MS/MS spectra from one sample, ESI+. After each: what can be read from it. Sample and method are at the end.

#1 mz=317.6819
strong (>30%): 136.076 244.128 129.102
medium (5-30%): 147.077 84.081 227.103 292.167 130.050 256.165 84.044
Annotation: Small ions: 84.081 C5H10N+, 84.044 C4H6NO+. Often a marker: 84.081 (lysine or pipecolate immonium); isomers are possible. Formula: undetermined. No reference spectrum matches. RT = 97 s

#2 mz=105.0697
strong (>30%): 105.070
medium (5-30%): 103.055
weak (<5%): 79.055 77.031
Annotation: Ion formula C8H9+; adduct and structure open. RT = 101 s

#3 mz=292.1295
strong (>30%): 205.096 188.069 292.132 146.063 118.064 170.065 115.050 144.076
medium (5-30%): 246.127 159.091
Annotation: Small ions: 159.091 C10H11N2+, 144.076 C5H10N3O2+, 118.064 C8H8N+. Often a marker: 159.091 (tryptophan immonium); isomers are possible. Formula: undetermined. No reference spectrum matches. RT = 75 s

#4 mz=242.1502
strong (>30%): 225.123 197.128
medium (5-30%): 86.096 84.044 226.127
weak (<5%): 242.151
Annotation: Tentatively CC(C)CC1NC(=O)C(CCC(N)=O)NC1=O or a related isomer (C11H19N3O3, [M+H]+). (p = 0.62). RT = 64 s.
Candidates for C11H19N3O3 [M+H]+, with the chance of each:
CC(C)CC1NC(=O)C(CCC(N)=O)NC1=O, p=0.62
3-(5-butan-2-yl-3,6-dioxopiperazin-2-yl)propanamide, CCC(C)C1NC(=O)C(CCC(N)=O)NC1=O (in silico), p=0.03
something else, p=0.35
Assigned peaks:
m/z 84.044 C4H6NO+
m/z 86.096 C5H12N+
m/z 197.128 C10H17N2O2+
m/z 225.123 C11H17N2O3+
m/z 242.151 C11H20N3O3+ precursor

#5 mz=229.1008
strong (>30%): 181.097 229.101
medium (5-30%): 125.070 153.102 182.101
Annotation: Tentatively cyclo(methionylpropyl), CSCCC1NC(=O)C2CCCN2C1=O or a related isomer (C10H16N2O2S, [M+H]+). (p = 0.60). RT = 106 s.
Candidates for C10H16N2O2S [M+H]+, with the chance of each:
cyclo(methionylpropyl), CSCCC1NC(=O)C2CCCN2C1=O, p=0.60
something else, p=0.40
Assigned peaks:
m/z 125.070 C6H9N2O+
m/z 153.102 C8H13N2O+
m/z 181.097 C9H13N2O2+
m/z 229.101 C10H17N2O2S+ precursor

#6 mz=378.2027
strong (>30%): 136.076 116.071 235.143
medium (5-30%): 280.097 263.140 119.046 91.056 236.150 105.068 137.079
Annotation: Tentatively Tyr-Val-Pro, CC(C)C(NC(=O)C(N)Cc1ccc(O)cc1)C(=O)N1CCCC1C(=O)O or a related isomer (C19H27N3O5, [M+H]+). (p = 0.67). RT = 89 s.
Candidates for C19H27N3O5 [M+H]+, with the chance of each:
Tyr-Val-Pro, CC(C)C(NC(=O)C(N)Cc1ccc(O)cc1)C(=O)N1CCCC1C(=O)O, p=0.67
Val-Tyr-Pro, CC(C)C(N)C(=O)NC(Cc1ccc(O)cc1)C(=O)N1CCCC1C(=O)O, p=0.12
something else, p=0.21
Assigned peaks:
m/z 105.068 C8H9+
m/z 116.071 C5H10NO2+
m/z 136.076 C8H10NO+
m/z 235.143 C13H19N2O2+
m/z 236.150 C10H22NO5+
m/z 263.140 C14H19N2O3+

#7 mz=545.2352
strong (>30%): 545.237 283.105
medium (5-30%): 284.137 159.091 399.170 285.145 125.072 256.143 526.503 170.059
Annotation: Tentative composition C25H33N6O8+. This scan alone may not settle the call. (p = 0.78). RT = 79 s.
Candidates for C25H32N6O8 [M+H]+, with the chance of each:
NC(=O)CCC(NC(=O)C(CC(=O)O)NC(=O)C(Cc1c[nH]c2ccccc12)NC(=O)C1CCCN1)C(=O)O (in silico), p=0.06
NC(=O)CCC(NC(=O)C(Cc1c[nH]c2ccccc12)NC(=O)C1CCCN1)C(=O)NC(CC(=O)O)C(=O)O (in silico), p=0.04
something else, p=0.90
Assigned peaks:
m/z 125.072 C6H9N2O+
m/z 159.091 C10H11N2+
m/z 170.059 C11H8NO+
m/z 256.143 C15H18N3O+
m/z 399.170 C23H21N5O2+•
m/z 545.237 C25H33N6O8+ precursor

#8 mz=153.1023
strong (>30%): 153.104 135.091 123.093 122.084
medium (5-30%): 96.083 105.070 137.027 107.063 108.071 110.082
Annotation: Neutral losses: H2O to 135.091, CH2O to 123.093. Small ions: 135.091 C8H11N2+, 105.070 C8H9+. Formula: undetermined. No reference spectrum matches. RT = 66 s

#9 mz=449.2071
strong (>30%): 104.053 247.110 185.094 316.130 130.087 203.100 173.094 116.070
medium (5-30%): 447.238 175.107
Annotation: C18H33N4O7S+; most likely C18H32N4O7S as [M+H]+. No structure assigned. (p = 0.75). RT = 92 s.
Candidates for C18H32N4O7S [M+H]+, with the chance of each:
CSCCC(NC(=O)C(NC(=O)C(N)C(C)O)C(C)O)C(=O)N1CCCC1C(=O)O, p=0.38
something else, p=0.62
Assigned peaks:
m/z 104.053 C4H10NS+
m/z 116.070 C5H10NO2+
m/z 173.094 C10H11N3+•
m/z 175.107 C7H15N2O3+
m/z 185.094 C11H11N3+•
m/z 247.110 C10H19N2O3S+

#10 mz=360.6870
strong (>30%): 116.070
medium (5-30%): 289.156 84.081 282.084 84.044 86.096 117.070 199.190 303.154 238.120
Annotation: Small ions: 117.070 C9H9+, 116.070 C5H10NO2+, 86.096 C5H12N+, 84.081 C5H10N+. Often a marker: 84.081 (lysine or pipecolate immonium); isomers are possible. Formula: undetermined. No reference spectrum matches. RT = 75 s

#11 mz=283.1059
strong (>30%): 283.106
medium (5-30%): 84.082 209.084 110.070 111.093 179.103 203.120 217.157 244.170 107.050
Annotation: Ion formula C14H16N2NaO3+; adduct and structure open. Another ion of the same compound would help confirm this. RT = 80 s

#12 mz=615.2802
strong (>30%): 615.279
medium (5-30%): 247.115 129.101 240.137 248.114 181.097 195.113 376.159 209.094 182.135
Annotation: C26H43N6O9S+; most likely C26H42N6O9S as [M+H]+. No structure assigned. This scan alone may not settle the call. (p = 0.86). RT = 86 s.
Assigned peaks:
m/z 129.101 C6H13N2O+
m/z 181.097 C9H13N2O2+
m/z 195.113 C10H15N2O2+
m/z 615.279 C26H43N6O9S+ precursor

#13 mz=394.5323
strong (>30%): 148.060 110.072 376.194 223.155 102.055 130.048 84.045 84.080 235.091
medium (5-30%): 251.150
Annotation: Small ions: 102.055 C4H8NO2+, 84.080 C5H10N+, 84.045 C4H6NO+. Often a marker: 84.080 (lysine or pipecolate immonium), 84.045 (glutamate or glutamine fragment); isomers are possible. Formula: undetermined. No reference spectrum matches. RT = 71 s

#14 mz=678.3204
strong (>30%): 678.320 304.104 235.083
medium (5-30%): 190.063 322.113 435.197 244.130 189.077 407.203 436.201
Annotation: Tentative composition C29H44N9O10+. (p = 0.84). RT = 84 s.
Assigned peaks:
m/z 190.063 C14H8N+
m/z 678.320 C29H44N9O10+ precursor

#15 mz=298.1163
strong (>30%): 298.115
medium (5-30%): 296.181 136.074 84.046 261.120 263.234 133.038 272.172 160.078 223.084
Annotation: Ion formula C14H17N3NaO3+; adduct and structure open. Another ion of the same compound would help confirm this. RT = 70 s

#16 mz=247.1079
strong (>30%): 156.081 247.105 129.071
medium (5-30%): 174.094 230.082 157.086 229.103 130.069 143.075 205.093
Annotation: C13H15N2O3+; most likely C13H14N2O3 as [M+H]+. No structure assigned. RT = 77 s

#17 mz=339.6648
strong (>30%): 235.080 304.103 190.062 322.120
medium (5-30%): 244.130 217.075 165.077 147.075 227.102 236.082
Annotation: Formula: undetermined. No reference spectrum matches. RT = 83 s

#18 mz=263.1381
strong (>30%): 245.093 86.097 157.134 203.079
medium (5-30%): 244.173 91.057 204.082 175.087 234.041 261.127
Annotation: Tentative composition C14H19N2O3+. This scan alone may not settle the call. Some main peaks are unassigned, so the spectrum may be mixed. RT = 66 s

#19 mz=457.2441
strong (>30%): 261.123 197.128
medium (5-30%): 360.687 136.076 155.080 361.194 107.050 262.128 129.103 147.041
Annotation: Tentatively Mabetailiamide, CC(C)C1NC(=O)C2CCCN2C(=O)C(Cc2ccc(O)cc2)NC(=O)C2CCCN2C1=O or a related isomer (C24H32N4O5, [M+H]+). (p = 0.52). RT = 91 s.
Candidates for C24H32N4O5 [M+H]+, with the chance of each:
Mabetailiamide, CC(C)C1NC(=O)C2CCCN2C(=O)C(Cc2ccc(O)cc2)NC(=O)C2CCCN2C1=O, p=0.52
something else, p=0.48
Assigned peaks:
m/z 107.050 C7H7O+
m/z 129.103 C6H13N2O+
m/z 136.076 C8H10NO+
m/z 155.080 C7H11N2O2+
m/z 197.128 C10H17N2O2+
m/z 261.123 C14H17N2O3+

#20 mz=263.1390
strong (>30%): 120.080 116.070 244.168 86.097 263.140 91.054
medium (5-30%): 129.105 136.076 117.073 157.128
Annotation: C14H19N2O3+; most likely C14H18N2O3 as [M+H]+. No structure assigned. (p = 0.85). RT = 102 s.
Assigned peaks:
m/z 86.097 C5H12N+
m/z 91.054 C7H7+
m/z 116.070 C5H10NO2+
m/z 120.080 C8H10N+
m/z 136.076 C8H10NO+
m/z 263.140 C14H19N2O3+ precursor

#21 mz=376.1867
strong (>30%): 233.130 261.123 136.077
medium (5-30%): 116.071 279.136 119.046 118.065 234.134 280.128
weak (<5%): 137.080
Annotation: [M+H]+ of C19H25N3O5; probably Pro-Tyr-Pro, O=C(NC(Cc1ccc(O)cc1)C(=O)N1CCCC1C(=O)O)C1CCCN1 or a near isomer. (p = 0.71). RT = 65 s.
Candidates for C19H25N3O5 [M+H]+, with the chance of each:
Pro-Tyr-Pro, O=C(NC(Cc1ccc(O)cc1)C(=O)N1CCCC1C(=O)O)C1CCCN1, p=0.71
something else, p=0.29
Assigned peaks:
m/z 116.071 C5H10NO2+
m/z 118.065 C8H8N+
m/z 119.046 C3H7N2O3+
m/z 233.130 C18H17+
m/z 261.123 C14H17N2O3+
m/z 279.136 C17H17N3O+•
m/z 280.128 C13H18N3O4+

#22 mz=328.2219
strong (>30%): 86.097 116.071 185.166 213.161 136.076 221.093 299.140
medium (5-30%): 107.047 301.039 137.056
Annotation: Ion formula C16H30N3O4+; adduct and structure open. This scan alone may not settle the call. RT = 108 s

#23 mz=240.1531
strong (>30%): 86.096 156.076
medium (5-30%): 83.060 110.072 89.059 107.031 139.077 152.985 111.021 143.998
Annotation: Small ions: 89.059 C4H9O2+, 86.096 C5H12N+. Often a marker: 86.096 (leucine or isoleucine immonium); isomers are possible. Formula: undetermined. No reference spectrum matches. RT = 92 s

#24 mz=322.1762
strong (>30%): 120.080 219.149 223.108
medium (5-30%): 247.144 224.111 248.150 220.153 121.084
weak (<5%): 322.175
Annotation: [M+H]+ of C16H23N3O4; probably Val-Phe-Gly, CC(C)C(N)C(=O)NC(Cc1ccccc1)C(=O)NCC(=O)O or a near isomer. (p = 0.79). RT = 71 s.
Candidates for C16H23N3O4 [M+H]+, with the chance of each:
Val-Phe-Gly, CC(C)C(N)C(=O)NC(Cc1ccccc1)C(=O)NCC(=O)O, p=0.79
something else, p=0.21
Assigned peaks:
m/z 120.080 C8H10N+
m/z 219.149 C13H19N2O+
m/z 223.108 C11H15N2O3+
m/z 247.144 C14H19N2O2+
m/z 248.150 C14H20N2O2+•
m/z 322.175 C16H24N3O4+ precursor

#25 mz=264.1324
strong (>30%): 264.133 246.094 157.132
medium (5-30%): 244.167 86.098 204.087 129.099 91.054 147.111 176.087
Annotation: Tentative composition C11H19N3NaO3+. Another ion of the same compound would help confirm this. RT = 65 s

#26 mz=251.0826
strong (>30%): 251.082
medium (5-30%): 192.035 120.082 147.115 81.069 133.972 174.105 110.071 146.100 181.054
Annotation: Ion formula C10H16N2NaO2S+; adduct and structure open. Another ion of the same compound would help confirm this. RT = 106 s

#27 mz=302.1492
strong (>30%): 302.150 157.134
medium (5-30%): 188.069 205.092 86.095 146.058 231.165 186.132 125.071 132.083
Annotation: Ion formula C16H20N3O3+; adduct and structure open. This scan alone may not settle the call. RT = 105 s

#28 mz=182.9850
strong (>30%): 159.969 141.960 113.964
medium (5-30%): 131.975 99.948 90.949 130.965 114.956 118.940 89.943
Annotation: Likely inorganic or metal-containing ion. This scan alone may not settle the call. (p = 0.78). RT = 65 s

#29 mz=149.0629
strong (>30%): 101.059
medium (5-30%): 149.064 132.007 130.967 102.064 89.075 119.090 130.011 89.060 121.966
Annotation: C6H13O2S+; most likely C6H12O2S as [M+H]+. No structure assigned. (p = 0.87). RT = 77 s.
Candidates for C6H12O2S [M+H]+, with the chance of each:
S-methyl 3-hydroxypentanethioate, CCC(O)CC(=O)SC, p=0.15
butyl methylsulfanylformate, CCCCOC(=O)SC, p=0.07
3-methyl-4-methylsulfanylbutanoic acid, CSCC(C)CC(=O)O, p=0.07
something else, p=0.71
Assigned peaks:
m/z 89.060 C4H9O2+
m/z 101.059 C5H9O2+
m/z 149.064 C6H13O2S+ precursor

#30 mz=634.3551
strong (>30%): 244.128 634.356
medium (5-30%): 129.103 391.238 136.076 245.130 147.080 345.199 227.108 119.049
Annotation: C30H48N7O8+; most likely C30H47N7O8 as [M+H]+. No structure assigned. This scan alone may not settle the call. (p = 0.93). RT = 100 s.
Candidates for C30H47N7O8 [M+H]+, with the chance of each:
CC(C)C(NC(=O)C(CCCCN)NC(=O)C(N)Cc1ccc(O)cc1)C(=O)N1CCCC1C(=O)NC(CCC(N)=O)C(=O)O (in silico), p=0.19
CC(C)C(NC(=O)C(Cc1ccc(O)cc1)NC(=O)C(N)CCCCN)C(=O)N1CCCC1C(=O)NC(CCC(N)=O)C(=O)O (in silico), p=0.03
something else, p=0.78
Assigned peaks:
m/z 119.049 C8H7O+
m/z 129.103 C6H13N2O+
m/z 136.076 C8H10NO+
m/z 147.080 C10H11O+
m/z 244.128 C10H18N3O4+
m/z 391.238 C25H31N2O2+
m/z 634.356 C30H48N7O8+ precursor

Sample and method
Species named by the depositors: Homo sapiens
Instrument: maXis
Method: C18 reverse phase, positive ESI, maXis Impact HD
Strain: Enterococcus faecium ERV102
Extract: SPE, 100% methanol elution
Material: culture supernatant
Setting: anaerobic
Medium: tryptic soy broth
Study: HMP cultures full set
